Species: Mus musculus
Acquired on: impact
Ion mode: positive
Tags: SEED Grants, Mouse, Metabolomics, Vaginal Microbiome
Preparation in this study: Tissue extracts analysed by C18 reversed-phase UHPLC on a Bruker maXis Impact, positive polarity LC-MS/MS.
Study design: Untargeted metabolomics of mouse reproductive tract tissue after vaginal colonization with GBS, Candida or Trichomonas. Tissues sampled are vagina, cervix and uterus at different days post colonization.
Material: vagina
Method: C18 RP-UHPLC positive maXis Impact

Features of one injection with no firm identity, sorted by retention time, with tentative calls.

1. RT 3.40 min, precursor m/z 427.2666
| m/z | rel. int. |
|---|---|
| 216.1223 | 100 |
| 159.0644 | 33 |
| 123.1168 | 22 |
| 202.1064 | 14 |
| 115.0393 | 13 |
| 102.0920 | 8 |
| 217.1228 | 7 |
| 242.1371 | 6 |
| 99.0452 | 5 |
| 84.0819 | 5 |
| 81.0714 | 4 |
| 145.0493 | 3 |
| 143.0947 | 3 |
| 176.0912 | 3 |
By mass alone: 123.1168 C9H15+, 115.0393 C5H7O3+, 102.0920 C5H12NO+, 99.0452 C5H7O2+, 84.0819 C5H10N+.

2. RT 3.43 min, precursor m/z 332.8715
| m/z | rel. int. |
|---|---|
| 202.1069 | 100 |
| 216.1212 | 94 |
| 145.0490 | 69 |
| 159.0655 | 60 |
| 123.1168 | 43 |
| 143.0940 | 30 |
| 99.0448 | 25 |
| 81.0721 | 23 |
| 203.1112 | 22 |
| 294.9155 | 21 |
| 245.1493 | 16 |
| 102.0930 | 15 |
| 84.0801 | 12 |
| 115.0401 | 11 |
By mass alone: 123.1168 C9H15+, 99.0448 C5H7O2+, 84.0801 C5H10N+.

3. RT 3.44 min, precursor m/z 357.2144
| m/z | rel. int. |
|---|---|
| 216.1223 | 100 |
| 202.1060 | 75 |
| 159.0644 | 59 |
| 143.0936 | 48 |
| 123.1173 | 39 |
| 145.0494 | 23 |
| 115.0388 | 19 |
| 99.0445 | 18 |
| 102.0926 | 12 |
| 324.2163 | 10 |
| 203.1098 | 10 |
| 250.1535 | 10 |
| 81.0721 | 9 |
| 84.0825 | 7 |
Probably not a sample metabolite as such: magnesium adduct ion, MgC17H34N2O2Cl+.

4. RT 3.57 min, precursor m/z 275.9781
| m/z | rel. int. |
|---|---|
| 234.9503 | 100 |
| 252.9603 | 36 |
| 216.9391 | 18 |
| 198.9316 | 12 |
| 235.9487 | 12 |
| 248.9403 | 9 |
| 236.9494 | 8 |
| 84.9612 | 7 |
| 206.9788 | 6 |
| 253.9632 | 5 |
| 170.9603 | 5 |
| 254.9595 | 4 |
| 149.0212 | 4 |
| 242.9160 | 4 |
Likely inorganic or metal-containing ion.

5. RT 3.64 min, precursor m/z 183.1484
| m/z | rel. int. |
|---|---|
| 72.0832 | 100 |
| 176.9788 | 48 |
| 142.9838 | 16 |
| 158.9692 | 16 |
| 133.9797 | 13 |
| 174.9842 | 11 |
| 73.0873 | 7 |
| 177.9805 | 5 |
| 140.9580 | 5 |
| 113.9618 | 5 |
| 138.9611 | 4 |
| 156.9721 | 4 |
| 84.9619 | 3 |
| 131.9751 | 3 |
Best ion formula, uncertain: C10H19N2O+. Some main peaks are unassigned, so the spectrum may be mixed.

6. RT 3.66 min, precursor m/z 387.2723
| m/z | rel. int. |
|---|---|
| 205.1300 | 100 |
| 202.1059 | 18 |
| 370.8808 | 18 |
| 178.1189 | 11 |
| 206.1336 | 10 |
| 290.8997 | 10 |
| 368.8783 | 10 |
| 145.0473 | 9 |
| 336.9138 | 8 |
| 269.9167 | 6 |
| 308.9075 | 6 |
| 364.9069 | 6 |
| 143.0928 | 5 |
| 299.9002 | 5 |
Best ion formula, uncertain: C20H36N4NaO2+. A better scan would help confirm this.
Peak formulas, by exact mass: 143.0928: C5H11N4O+; 145.0473: C5H6N4Na+; 205.1300: C10H18N2NaO+

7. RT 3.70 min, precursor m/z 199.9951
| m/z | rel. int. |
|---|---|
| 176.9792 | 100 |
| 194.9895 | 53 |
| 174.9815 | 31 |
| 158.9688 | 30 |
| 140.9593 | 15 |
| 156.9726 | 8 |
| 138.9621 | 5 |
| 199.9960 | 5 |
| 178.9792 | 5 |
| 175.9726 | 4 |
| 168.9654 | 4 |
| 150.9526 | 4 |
Likely inorganic or metal-containing ion.

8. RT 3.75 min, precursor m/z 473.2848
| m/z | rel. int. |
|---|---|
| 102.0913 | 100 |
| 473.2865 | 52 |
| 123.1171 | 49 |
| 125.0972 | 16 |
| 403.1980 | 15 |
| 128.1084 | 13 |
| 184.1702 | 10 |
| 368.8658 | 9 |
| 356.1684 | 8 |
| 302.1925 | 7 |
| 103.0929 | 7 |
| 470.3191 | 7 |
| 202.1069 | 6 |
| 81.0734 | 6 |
Best ion formula, uncertain: C23H41N2O8+.
Peak formulas, by exact mass: 102.0913: C5H12NO+; 123.1171: C9H15+; 125.0972: C8H13O+; 184.1702: C11H22NO+; 202.1069: C9H16NO4+; 356.1684: C17H26NO7+; 473.2865: precursor

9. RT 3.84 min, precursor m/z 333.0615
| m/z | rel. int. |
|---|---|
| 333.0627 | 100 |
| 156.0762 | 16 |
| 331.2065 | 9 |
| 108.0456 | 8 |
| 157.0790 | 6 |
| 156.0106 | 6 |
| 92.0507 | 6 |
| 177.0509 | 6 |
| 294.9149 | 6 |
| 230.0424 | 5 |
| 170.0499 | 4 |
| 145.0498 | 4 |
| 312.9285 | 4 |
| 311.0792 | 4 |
C12H14N4NaO4S+; most likely C12H14N4O4S as [M+Na]+. No structure assigned.
Peak formulas, by exact mass: 92.0507: C6H6N+; 108.0456: C6H6NO+; 156.0106: C6H6NO2S+; 156.0762: C6H10N3O2+; 230.0424: C10H9NNaO4+; 333.0627: precursor
Ranked candidates for C12H14N4O4S [M+Na]+: Sulfadoxine, COc1ncnc(NS(=O)(=O)c2ccc(N)cc2)c1OC: 23%; Sulfadimethoxine, COc1cc(NS(=O)(=O)c2ccc(N)cc2)nc(OC)n1: 11%; not listed: 66%

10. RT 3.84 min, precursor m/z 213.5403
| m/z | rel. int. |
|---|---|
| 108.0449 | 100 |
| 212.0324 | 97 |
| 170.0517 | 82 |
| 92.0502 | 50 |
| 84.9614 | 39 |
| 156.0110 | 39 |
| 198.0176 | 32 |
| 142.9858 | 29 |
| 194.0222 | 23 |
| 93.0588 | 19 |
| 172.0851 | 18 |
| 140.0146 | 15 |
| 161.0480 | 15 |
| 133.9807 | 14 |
No confident match or formula.

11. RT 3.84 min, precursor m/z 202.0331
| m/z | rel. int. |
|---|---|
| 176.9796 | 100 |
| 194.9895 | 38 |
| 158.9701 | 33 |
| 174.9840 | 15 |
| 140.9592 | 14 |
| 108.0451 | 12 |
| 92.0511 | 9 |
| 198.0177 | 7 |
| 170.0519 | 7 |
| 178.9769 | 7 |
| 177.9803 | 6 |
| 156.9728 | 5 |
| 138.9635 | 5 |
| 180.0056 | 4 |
Likely inorganic or metal-containing ion.

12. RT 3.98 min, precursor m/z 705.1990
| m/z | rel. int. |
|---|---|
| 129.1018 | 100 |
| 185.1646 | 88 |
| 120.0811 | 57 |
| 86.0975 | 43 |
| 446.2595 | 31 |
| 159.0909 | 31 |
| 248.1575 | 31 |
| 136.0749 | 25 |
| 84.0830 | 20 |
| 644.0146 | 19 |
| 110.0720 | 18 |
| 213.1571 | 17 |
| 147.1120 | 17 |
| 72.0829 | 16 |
By mass alone: 147.1120 C6H15N2O2+, 120.0811 C8H10N+, 86.0975 C5H12N+.

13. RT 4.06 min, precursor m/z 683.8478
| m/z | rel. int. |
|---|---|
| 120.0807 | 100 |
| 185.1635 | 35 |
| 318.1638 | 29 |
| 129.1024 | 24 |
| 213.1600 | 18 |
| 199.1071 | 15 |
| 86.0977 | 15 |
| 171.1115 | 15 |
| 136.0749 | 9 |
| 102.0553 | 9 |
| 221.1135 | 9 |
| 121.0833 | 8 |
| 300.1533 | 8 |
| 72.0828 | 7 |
By mass alone: 120.0807 C8H10N+, 102.0553 C4H8NO2+, 86.0977 C5H12N+.

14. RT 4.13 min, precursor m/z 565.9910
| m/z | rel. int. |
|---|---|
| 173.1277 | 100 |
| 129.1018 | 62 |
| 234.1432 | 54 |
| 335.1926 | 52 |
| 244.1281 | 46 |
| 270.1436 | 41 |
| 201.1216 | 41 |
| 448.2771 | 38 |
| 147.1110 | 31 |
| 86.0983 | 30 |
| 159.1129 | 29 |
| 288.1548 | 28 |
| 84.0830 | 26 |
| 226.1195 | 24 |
Unknown.

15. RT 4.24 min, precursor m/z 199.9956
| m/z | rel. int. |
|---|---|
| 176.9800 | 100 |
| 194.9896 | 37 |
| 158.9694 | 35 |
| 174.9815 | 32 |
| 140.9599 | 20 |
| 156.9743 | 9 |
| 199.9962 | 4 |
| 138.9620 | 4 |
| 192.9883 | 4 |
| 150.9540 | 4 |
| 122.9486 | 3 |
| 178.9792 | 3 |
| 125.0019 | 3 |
Likely inorganic or metal-containing ion.

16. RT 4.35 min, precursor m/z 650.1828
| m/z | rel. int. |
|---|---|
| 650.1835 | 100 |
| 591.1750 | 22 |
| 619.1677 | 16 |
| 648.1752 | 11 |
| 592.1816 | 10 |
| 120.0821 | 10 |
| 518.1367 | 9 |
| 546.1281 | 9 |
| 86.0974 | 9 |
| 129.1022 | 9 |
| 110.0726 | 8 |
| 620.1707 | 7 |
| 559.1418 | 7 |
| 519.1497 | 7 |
By mass alone: 120.0821 C8H10N+, 86.0974 C5H12N+.

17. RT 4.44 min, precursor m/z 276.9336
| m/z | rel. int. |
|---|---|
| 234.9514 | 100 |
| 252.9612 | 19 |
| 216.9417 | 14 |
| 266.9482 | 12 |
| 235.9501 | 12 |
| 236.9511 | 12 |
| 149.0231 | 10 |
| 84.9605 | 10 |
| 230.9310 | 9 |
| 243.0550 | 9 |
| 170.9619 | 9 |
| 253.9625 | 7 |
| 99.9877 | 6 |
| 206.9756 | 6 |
Likely inorganic or metal-containing ion.

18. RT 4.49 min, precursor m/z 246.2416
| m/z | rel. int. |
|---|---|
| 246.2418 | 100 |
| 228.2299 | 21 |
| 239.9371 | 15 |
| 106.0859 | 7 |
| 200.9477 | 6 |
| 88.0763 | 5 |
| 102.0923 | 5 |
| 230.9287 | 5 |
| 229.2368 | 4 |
The ion is C14H32NO2+. A better scan would help confirm this.

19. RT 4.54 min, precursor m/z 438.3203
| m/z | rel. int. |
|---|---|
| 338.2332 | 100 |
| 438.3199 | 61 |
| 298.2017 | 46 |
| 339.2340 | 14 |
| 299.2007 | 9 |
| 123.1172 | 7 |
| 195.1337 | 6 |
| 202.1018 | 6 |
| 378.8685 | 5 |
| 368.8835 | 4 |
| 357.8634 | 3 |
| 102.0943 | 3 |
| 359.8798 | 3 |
Tentative formulas, best first: C25H44NO5+ (score 0.73, explains 54%). Under C25H44NO5+: peaks explained: 338.2332 C19H32NO4+, 298.2017 C16H28NO4+, 123.1172 C9H15+.

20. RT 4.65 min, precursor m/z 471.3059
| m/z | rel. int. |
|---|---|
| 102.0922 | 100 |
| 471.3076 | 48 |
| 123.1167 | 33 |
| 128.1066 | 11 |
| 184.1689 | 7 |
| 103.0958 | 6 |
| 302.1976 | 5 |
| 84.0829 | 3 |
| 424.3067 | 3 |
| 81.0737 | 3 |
C24H43N2O7+; most likely C24H42N2O7 as [M+H]+. No structure assigned.
Peak formulas, by exact mass: 102.0922: C5H12NO+; 123.1167: C9H15+; 128.1066: C7H14NO+; 184.1689: C11H22NO+; 302.1976: C15H28NO5+; 471.3076: precursor

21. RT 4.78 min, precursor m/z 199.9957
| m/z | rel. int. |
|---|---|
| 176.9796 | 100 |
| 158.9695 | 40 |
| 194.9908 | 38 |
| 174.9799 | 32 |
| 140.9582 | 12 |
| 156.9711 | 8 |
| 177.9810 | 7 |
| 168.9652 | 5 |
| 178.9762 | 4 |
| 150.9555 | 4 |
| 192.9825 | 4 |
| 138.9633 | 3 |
Likely inorganic or metal-containing ion.

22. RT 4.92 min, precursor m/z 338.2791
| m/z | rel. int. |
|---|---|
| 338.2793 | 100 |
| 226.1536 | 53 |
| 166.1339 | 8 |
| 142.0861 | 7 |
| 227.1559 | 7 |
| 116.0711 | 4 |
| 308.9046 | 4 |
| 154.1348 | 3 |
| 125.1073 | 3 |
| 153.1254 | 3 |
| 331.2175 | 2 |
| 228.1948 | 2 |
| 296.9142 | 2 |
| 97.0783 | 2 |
Best ion formula, uncertain: C19H36N3O2+.
Peak formulas, by exact mass: 116.0711: C5H10NO2+; 125.1073: C7H13N2+; 142.0861: C7H12NO2+; 154.1348: C8H16N3+; 166.1339: C9H16N3+; 226.1536: C11H20N3O2+; 228.1948: C13H26NO2+; 338.2793: precursor

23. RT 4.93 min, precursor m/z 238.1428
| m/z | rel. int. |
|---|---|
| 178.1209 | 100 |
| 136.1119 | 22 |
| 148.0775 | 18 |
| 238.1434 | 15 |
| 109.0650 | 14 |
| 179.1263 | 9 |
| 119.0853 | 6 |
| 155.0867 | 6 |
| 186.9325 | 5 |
The ion is C13H20NO3+. A better scan would help confirm this.

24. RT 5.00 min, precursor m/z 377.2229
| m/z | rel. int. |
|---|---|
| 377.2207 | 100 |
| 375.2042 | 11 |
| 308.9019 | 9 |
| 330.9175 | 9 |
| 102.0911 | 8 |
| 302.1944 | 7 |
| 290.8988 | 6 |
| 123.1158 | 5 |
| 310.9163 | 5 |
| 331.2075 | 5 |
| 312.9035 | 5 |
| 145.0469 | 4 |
Best ion formula, uncertain: C24H29N2O2+. A better scan would help confirm this.

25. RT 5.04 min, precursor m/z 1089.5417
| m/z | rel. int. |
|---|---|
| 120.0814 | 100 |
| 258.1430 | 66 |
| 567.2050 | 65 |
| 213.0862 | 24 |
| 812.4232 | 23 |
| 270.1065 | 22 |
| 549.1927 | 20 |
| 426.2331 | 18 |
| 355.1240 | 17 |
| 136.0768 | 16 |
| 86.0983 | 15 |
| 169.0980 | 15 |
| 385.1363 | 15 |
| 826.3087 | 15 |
By mass alone: 136.0768 C8H10NO+, 120.0814 C8H10N+.

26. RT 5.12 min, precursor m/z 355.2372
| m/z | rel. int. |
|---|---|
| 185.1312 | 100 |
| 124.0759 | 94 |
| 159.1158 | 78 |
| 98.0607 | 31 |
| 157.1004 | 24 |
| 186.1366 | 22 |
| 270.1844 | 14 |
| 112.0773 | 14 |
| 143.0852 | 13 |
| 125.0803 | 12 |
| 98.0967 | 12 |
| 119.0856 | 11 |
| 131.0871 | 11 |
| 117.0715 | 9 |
Best ion formula, uncertain: C22H31N2O2+.
Peak formulas, by exact mass: 98.0607: C5H8NO+; 98.0967: C6H12N+; 119.0856: C9H11+; 124.0759: C7H10NO+; 143.0852: C11H11+; 157.1004: C12H13+; 159.1158: C12H15+; 185.1312: C14H17+; 270.1844: C18H24NO+ loss of C4H7NO

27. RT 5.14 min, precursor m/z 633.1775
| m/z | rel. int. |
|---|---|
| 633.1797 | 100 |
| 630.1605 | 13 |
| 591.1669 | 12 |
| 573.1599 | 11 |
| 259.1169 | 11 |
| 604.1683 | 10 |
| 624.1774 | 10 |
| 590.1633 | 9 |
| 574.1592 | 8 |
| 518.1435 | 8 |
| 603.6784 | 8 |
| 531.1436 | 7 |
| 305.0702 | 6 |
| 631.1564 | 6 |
Best ion formula, uncertain: C28H34NaO15+. A better scan would help confirm this.

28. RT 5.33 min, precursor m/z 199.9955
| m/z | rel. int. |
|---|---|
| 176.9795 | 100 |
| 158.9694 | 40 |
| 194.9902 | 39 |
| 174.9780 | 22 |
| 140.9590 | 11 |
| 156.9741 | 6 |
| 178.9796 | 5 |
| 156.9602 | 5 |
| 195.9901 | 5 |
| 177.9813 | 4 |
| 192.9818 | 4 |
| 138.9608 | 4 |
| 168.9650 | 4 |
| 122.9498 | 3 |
Likely inorganic or metal-containing ion.

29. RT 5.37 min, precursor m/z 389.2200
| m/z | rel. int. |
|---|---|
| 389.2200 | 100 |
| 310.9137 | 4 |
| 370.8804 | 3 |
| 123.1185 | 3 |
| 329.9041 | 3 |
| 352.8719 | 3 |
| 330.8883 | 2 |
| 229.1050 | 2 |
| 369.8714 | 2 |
Best ion formula, uncertain: C23H30N2NaO2+. A better scan would help confirm this.
